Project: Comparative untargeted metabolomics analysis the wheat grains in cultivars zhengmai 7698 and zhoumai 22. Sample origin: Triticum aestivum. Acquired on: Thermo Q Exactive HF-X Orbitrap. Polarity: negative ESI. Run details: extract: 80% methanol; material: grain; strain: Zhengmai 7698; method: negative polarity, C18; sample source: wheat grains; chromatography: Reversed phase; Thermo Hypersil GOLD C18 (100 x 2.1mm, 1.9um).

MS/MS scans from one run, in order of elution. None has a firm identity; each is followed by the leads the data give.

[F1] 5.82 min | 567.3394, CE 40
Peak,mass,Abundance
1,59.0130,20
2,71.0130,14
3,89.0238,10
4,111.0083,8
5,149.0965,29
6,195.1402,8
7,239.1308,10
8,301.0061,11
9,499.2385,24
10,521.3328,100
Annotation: Ion formula probably C27H51O12-.

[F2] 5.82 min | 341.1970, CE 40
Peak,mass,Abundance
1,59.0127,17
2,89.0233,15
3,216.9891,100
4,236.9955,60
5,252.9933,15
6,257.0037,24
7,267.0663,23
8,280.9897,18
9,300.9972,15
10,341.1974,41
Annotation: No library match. Formula: undetermined. The spectrum may be mixed.

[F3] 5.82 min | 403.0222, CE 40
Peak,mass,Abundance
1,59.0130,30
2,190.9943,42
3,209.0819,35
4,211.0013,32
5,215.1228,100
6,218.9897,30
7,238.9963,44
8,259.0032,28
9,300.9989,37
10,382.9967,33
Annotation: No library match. Formula: undetermined. The spectrum may be mixed.

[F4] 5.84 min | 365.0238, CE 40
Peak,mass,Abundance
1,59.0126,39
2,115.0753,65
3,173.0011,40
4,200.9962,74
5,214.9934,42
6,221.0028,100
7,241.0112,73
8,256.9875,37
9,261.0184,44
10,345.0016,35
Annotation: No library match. Formula: undetermined. The spectrum may be mixed.

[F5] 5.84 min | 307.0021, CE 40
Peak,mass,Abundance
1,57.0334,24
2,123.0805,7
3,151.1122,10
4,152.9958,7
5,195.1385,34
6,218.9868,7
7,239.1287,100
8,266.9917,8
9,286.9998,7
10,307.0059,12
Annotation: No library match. Formula: undetermined. The spectrum may be mixed.

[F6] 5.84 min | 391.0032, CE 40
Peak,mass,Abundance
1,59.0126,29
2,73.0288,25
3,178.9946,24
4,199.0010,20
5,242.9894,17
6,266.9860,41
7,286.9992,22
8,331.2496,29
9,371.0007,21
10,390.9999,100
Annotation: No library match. Formula: undetermined. The spectrum may be mixed.

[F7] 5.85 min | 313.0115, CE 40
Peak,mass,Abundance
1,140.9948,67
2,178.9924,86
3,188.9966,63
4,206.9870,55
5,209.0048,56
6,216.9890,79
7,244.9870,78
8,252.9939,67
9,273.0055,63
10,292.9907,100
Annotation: Reads as metal adduct ion. Estimated probability 0.51. The spectrum may be mixed.

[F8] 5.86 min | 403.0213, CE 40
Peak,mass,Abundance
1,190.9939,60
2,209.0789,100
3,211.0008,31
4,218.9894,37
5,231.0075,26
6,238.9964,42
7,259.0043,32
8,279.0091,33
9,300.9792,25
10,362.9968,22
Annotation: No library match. Formula: undetermined. The spectrum may be mixed.
